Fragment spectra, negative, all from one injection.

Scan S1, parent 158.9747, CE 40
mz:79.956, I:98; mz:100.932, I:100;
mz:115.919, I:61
Reads as inorganic or metal-containing ion. RT 4.4 min.

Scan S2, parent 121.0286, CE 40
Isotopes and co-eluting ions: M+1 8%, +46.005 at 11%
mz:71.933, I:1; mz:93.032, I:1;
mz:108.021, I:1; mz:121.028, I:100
Ion formula probably C7H5O2-. RT 4.4 min.

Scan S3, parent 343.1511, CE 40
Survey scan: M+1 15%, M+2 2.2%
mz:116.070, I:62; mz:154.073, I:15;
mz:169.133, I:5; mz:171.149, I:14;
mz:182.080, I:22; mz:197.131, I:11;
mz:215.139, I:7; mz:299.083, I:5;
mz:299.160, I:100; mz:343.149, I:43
Ion formula probably C15H23N2O7-. RT 4.4 min.
Peaks:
- 343.149 C15H23N2O7- (precursor)
- 299.160 C14H23N2O5- (CO2 lost)
- 215.139 C10H19N2O3- (C5H4O4 lost)
- 182.080 C9H12NO3- (C6H11NO4 lost)
- 171.149 C9H19N2O- (C6H4O6 lost)
- 169.133 C9H17N2O- (C6H6O6 lost)
- 116.070 C5H10NO2-

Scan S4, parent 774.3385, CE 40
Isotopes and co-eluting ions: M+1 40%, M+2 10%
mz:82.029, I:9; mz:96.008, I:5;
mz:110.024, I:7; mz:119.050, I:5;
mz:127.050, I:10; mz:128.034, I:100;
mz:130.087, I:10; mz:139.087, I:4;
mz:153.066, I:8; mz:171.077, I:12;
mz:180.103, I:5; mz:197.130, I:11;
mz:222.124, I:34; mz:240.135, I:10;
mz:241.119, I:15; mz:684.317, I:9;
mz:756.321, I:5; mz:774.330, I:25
Low-mass fragments fit 128.034 C5H6NO3-, 110.024 C5H4NO2-, 96.008 C4H2NO2-. RT 4.5 min.

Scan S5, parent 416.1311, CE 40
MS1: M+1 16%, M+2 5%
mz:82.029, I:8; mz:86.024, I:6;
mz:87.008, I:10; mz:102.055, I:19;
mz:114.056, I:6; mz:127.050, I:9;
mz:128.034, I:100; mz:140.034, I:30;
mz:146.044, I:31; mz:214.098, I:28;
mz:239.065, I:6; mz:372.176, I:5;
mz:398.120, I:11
Ranked ion formulas (unconfirmed): C16H22N3O10- 0.85. The first would be C16H23N3O10 as [M-H]-. Assuming C16H22N3O10-: fragments: 398.120 C16H20N3O9-, 239.065 C10H11N2O5-, 146.044 C5H8NO4-, 140.034 C6H6NO3-, 128.034 C5H6NO3-, 127.050 C5H7N2O2-, 114.056 C5H8NO2-, 102.055 C4H8NO2-, 87.008 C3H3O3-, 86.024 C3H4NO2-, 82.029 C4H4NO-. Mass differences fit H2O to 398.120. RT 4.5 min.

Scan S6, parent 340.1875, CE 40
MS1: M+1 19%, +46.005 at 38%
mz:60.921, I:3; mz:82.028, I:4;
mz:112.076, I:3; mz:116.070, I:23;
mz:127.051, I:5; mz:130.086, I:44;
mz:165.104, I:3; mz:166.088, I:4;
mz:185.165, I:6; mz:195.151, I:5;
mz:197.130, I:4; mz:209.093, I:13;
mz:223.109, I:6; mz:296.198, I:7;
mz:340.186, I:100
Ion formula C16H26N3O5-; adduct and structure open. This scan alone may not settle the call. RT 4.5 min.
Peaks:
- 340.186 C16H26N3O5- (precursor)
- 296.198 C15H26N3O3- (CO2 lost)
- 209.093 C10H13N2O3- (C6H13NO2 lost)
- 185.165 C10H21N2O- (C6H5NO4 lost)
- 130.086 C6H12NO2-
- 127.051 C5H7N2O2-
- 116.070 C5H10NO2-
- 112.076 C6H10NO-
- 82.028 C4H4NO-

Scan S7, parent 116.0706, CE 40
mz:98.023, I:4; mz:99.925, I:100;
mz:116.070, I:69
Ion C5H10NO2-, likely [M-H]- of C5H11NO2; structure open. The spectrum may be mixed. RT 4.5 min.

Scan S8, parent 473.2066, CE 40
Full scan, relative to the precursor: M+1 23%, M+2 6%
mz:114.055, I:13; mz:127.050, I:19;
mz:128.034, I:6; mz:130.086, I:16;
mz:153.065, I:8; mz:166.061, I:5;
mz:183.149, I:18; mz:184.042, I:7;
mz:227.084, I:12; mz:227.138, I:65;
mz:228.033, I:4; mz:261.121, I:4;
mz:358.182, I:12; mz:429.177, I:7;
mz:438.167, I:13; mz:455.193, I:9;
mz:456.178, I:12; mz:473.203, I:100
Reads as magnesium adduct ion (MgC18H33N4O9-). RT 4.5 min.

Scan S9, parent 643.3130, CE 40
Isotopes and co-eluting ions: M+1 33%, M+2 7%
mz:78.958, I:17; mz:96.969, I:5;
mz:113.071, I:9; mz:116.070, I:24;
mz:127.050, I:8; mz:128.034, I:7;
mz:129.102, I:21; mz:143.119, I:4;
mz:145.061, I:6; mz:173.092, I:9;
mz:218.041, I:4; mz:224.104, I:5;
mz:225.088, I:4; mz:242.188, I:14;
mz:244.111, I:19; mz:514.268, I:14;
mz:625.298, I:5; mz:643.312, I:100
Ion formula probably C28H47N6O9S-. RT 4.5 min.
Peaks:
- 643.312 C28H47N6O9S- (precursor)
- 625.298 C28H45N6O8S- (H2O lost)
- 514.268 C23H40N5O6S- (C5H7NO3 lost)
- 242.188 C17H24N-
- 218.041 C6H8N3O6-
- 173.092 C7H13N2O3-
- 145.061 C5H9N2O3-
- 129.102 C6H13N2O-
- 128.034 C5H6NO3-
- 127.050 C5H7N2O2-
- 116.070 C5H10NO2-
- 113.071 C5H9N2O-
Possible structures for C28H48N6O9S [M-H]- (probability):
- CCC(C)C(NC(=O)C(CCSC)NC(=O)C1CCCN1C(=O)C(N)CCC(=O)O)C(=O)NCC(=O)NC(C(=O)O)C(C)C, p=0.20
- none of these, p=0.80

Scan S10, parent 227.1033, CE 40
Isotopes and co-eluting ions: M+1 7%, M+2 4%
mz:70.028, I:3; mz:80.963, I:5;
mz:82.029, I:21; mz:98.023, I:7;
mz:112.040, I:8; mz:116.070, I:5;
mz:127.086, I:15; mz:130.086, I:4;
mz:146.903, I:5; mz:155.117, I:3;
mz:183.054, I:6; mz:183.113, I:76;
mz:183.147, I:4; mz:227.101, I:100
Likely Pyroglutamylvaline, CC(C)C(NC(=O)C1CCC(=O)N1)C(=O)O or a close isomer (C10H16N2O4, [M-H]-). Class: Carboxylic acids and derivatives. RT 4.5 min.
Peaks:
- 227.101 C10H15N2O4- (precursor)
- 183.113 C9H15N2O2- (CO2 lost)
- 155.117 C8H15N2O- (C2O3 lost)
- 130.086 C6H12NO2- (C4H3NO2 lost)
- 127.086 C6H11N2O- (C4H4O3 lost)
- 116.070 C5H10NO2- (C5H5NO2 lost)
- 112.040 C5H6NO2- (C5H9NO2 lost)
- 98.023 C4H4NO2- (C6H11NO2 lost)
- 82.029 C4H4NO- (C6H11NO3 lost)
- 70.028 C3H4NO- (C7H11NO3 lost)
Possible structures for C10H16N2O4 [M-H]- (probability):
- Pyroglutamylvaline, CC(C)C(NC(=O)C1CCC(=O)N1)C(=O)O, p=0.76
- 2-[(5-oxopyrrolidine-2-carbonyl)amino]pentanoic acid, CCCC(NC(=O)C1CCC(=O)N1)C(=O)O, p=0.04
- none of these, p=0.20

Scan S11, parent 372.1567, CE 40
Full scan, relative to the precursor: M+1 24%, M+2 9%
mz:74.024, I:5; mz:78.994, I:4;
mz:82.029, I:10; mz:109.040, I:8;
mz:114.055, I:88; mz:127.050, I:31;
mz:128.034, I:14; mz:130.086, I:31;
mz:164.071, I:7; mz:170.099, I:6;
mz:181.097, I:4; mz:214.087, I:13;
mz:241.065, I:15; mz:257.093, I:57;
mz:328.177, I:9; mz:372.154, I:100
Ion formula probably C16H24N3O7-. The selected precursor is its M+2 isotope peak. RT 4.5 min.

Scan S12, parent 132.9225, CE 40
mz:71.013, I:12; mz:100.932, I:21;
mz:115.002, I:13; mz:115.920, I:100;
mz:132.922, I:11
Unassigned. RT 4.5 min.

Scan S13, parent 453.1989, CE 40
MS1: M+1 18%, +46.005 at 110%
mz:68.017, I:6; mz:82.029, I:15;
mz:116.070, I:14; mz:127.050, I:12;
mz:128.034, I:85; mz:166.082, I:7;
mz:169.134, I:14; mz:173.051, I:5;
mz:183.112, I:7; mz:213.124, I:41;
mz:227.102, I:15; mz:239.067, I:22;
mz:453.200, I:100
Reads as magnesium adduct ion (MgC18H36NO8Cl-). RT 4.5 min.

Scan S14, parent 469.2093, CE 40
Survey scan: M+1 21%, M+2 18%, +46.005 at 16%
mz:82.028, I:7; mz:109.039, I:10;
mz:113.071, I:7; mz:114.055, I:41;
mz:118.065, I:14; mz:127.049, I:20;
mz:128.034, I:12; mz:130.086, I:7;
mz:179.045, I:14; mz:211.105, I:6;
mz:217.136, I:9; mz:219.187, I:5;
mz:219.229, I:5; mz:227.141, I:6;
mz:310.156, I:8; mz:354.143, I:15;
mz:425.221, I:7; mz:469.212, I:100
Low-mass fragments fit 118.065 C8H8N-, 113.071 C5H9N2O-. RT 4.5 min.

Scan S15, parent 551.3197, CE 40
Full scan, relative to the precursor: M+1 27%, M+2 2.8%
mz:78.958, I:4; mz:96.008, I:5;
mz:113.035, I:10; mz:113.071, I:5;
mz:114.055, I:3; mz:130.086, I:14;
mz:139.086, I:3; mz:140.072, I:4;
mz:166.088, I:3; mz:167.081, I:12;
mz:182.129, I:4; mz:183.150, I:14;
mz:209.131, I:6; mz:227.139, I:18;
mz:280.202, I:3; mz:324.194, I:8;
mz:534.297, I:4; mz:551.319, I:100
Tentatively CCC(C)C(NC(=O)C(N)CC(N)=O)C(=O)N1CCCC1C(=O)N1CCCC1C(=O)NC(CC(C)C)C(=O)O or a related isomer (C26H44N6O7, [M-H]-). RT 4.5 min.
Peaks:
- 551.319 C26H43N6O7- (precursor)
- 324.194 C21H26NO2-
- 227.139 C11H19N2O3-
- 209.131 C16H17-
- 183.150 C10H19N2O-
- 182.129 C9H16N3O-
- 167.081 C8H11N2O2-
- 140.072 C7H10NO2-
- 139.086 C7H11N2O-
- 130.086 C6H12NO2-
- 114.055 C5H8NO2-
- 113.071 C5H9N2O-
- 113.035 C4H5N2O2-
- 96.008 C4H2NO2-

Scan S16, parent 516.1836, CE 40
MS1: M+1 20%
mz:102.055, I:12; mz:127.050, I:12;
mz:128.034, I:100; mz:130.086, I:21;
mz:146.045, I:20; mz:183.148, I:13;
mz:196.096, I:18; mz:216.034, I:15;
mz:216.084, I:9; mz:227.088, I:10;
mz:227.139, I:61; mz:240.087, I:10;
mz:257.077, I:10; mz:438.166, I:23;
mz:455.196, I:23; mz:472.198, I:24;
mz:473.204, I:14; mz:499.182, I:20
Low-mass fragments fit 128.034 C5H6NO3-, 102.055 C4H8NO2-. RT 4.5 min.

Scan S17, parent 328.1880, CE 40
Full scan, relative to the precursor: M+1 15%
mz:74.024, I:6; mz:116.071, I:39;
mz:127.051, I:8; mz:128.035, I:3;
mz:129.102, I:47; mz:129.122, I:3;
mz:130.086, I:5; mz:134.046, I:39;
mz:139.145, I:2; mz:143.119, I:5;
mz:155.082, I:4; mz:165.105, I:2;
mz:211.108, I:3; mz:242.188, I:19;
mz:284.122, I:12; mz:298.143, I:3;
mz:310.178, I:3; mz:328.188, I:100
Mass differences fit C3H2O3 to 242.188. Low-mass fragments fit 143.119 C7H15N2O-, 128.035 C5H6NO3-, 116.071 C5H10NO2-, 74.024 C2H4NO2-. RT 4.5 min.

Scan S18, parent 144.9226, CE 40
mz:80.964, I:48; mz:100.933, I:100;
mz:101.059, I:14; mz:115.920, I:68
Reads as inorganic or metal-containing ion. RT 4.5 min.

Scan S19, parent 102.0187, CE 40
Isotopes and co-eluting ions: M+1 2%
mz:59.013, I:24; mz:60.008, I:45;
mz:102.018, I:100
Ion formula probably C3H4NO3-. RT 4.5 min.
Peaks:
- 102.018 C3H4NO3- (precursor)
- 60.008 CH2NO2- (C2H2O lost)
- 59.013 C2H3O2- (HNCO lost)

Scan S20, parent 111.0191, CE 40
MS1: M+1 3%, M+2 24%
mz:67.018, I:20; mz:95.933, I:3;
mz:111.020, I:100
Ion formula C4H3N2O2-; adduct and structure open. This scan alone may not settle the call. RT 4.5 min.

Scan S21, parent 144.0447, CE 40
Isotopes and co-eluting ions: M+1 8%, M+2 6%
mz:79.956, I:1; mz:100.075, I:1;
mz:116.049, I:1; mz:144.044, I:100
Ion formula probably C9H6NO-. This scan alone may not settle the call. RT 4.5 min.

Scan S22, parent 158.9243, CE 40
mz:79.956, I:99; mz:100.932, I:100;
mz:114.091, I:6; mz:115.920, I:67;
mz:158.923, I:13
Reads as inorganic or metal-containing ion. The spectrum may be mixed. RT 4.5 min.

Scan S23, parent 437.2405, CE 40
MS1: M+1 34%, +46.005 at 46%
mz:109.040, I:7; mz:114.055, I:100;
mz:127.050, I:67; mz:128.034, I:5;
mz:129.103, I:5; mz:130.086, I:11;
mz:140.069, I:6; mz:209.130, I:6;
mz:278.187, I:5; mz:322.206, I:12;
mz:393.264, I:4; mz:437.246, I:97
Ranked ion formulas (unconfirmed): C21H33N4O6- 0.20. Low-mass fragments fit 114.055 C5H8NO2-. RT 4.5 min.

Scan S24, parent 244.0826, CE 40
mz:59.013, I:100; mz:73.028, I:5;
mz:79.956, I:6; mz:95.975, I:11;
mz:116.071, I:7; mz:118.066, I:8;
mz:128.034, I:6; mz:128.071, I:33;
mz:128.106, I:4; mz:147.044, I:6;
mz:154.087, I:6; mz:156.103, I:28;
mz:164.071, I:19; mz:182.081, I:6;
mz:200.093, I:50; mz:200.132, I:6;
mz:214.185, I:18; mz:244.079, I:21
Ion formula probably C10H14NO6-. The spectrum may be mixed. RT 4.5 min.
Peaks:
- 244.079 C10H14NO6- (precursor)
- 182.081 C9H12NO3- (CH2O3 lost)
- 164.071 C9H10NO2- (CH4O4 lost)
- 156.103 C8H14NO2- (C2O4 lost)
- 154.087 C8H12NO2- (C2H2O4 lost)
- 147.044 C9H7O2- (CH7NO4 lost)
- 128.106 C7H14NO- (C3O5 lost)
- 128.071 C6H10NO2- (C4H4O4 lost)
- 128.034 C5H6NO3- (C5H8O3 lost)
- 118.066 C8H8N- (C2H6O6 lost)
- 116.071 C5H10NO2- (C5H4O4 lost)
- 73.028 C3H5O2- (C7H9NO4 lost)
- 59.013 C2H3O2- (C8H11NO4 lost)

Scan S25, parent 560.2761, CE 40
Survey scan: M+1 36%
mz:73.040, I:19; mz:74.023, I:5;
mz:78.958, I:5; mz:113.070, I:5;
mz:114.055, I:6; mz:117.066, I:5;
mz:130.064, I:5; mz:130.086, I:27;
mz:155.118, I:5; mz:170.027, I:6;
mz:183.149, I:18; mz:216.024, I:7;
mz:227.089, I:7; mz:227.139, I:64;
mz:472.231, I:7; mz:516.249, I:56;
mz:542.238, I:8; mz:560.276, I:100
Ion formula probably C24H42N5O8S-. RT 4.5 min.
Peaks:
- 560.276 C24H42N5O8S- (precursor)
- 516.249 C22H38N5O7S- (C2H4O lost)
- 227.139 C11H19N2O3-
- 216.024 C6H6N3O6-
- 183.149 C10H19N2O-
- 170.027 C7H8NO2S-
- 155.118 C8H15N2O-
- 130.086 C6H12NO2-
- 117.066 C4H9N2O2-
- 114.055 C5H8NO2-
- 113.070 C5H9N2O-
- 74.023 C2H4NO2-
- 73.040 C2H5N2O-
